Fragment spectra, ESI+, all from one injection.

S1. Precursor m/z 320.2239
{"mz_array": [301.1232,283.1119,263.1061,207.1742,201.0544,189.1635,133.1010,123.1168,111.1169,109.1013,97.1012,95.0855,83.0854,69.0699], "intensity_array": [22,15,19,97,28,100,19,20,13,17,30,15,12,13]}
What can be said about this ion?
Formula candidates: C16H34NO3S+ 0.26. Small ions: 123.1168 C9H15+, 111.1169 C8H15+, 109.1013 C8H13+, 97.1012 C7H13+, 95.0855 C7H11+, 83.0854 C6H11+, 69.0699 C5H9+. Eluted at 4.3 min.

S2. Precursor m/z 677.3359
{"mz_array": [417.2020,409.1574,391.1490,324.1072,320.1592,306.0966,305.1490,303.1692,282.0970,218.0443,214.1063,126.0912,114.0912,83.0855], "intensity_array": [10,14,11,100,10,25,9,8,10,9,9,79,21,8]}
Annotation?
Small ions: 126.0912 C7H12NO+, 114.0912 C6H12NO+, 83.0855 C6H11+. Eluted at 4.7 min.

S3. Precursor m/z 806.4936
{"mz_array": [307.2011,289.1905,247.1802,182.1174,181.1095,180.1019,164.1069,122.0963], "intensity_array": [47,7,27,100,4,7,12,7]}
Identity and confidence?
Small ions: 164.1069 C10H14NO+, 122.0963 C8H12N+. Eluted at 4.7 min.

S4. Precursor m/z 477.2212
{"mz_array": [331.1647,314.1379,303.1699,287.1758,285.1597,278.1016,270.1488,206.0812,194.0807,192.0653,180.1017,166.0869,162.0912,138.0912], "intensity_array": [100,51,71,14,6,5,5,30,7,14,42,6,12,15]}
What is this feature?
Formula candidates: C24H33N2O8+ 0.65. Under C24H33N2O8+: main product ions: 331.1647 C18H23N2O4+, 314.1379 C18H20NO4+, 303.1699 C17H23N2O3+, 287.1758 C17H23N2O2+, 285.1597 C17H21N2O2+, 278.1016 C14H16NO5+, 270.1488 C17H20NO2+, 206.0812 C11H12NO3+, 194.0807 C10H12NO3+, 192.0653 C10H10NO3+, 180.1017 C10H14NO2+, 166.0869 C9H12NO2+, 162.0912 C10H12NO+, 138.0912 C8H12NO+. Losses from the precursor: C6H10O4 to 331.1647. Eluted at 4.6 min.

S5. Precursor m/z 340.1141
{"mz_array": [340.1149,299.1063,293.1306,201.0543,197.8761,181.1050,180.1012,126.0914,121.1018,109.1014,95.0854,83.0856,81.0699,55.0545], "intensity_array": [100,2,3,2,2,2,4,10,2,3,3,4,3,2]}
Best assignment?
Formula candidates: C12H23NO8P+ 0.43. Small ions: 126.0914 C7H12NO+, 109.1014 C8H13+, 95.0854 C7H11+, 83.0856 C6H11+, 81.0699 C6H9+, 55.0545 C4H7+. Eluted at 4.8 min.

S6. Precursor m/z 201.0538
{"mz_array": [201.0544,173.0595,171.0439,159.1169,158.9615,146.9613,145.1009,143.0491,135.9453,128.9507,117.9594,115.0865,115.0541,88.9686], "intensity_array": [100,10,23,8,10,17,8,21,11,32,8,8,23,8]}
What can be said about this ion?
Ion formula probably C12H9O3+. Eluted at 4.4 min.

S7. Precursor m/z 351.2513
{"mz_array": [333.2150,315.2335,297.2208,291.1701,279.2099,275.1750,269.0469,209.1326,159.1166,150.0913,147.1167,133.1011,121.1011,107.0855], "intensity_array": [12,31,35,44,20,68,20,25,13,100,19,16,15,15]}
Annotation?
Likely formula C21H34O4 ([M+H]+, ion C21H35O4+). Much of the strong signal is not assigned to this ion. Eluted at 4.5 min.

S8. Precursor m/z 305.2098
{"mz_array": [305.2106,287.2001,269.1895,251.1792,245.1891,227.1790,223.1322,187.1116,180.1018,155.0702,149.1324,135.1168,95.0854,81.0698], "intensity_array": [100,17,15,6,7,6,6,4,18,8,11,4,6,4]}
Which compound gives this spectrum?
Composition C19H29O3+; not identified further. Eluted at 4.6 min.
Annotated peaks: 81.0698 C6H9+ | 95.0854 C7H11+ | 135.1168 C10H15+ | 149.1324 C11H17+ | 155.0702 C8H11O3+ | 187.1116 C13H15O+ | 223.1322 C13H19O3+ loss of C6H10 | 227.1790 C17H23+ loss of C2H6O3 | 245.1891 C17H25O+ loss of C2H4O2 | 251.1792 C19H23+ loss of 3 H2O | 269.1895 C19H25O+ loss of 2 H2O | 287.2001 C19H27O2+ loss of H2O | 305.2106 precursor

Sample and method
Species: Felis chaus
Mass spectrometer: Q Exactive
Material: feces
Extract: 50% methanol
Method: LC-MS/MS, Q Exactive, DDA
Project: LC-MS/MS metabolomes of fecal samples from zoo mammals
Tags: Feces
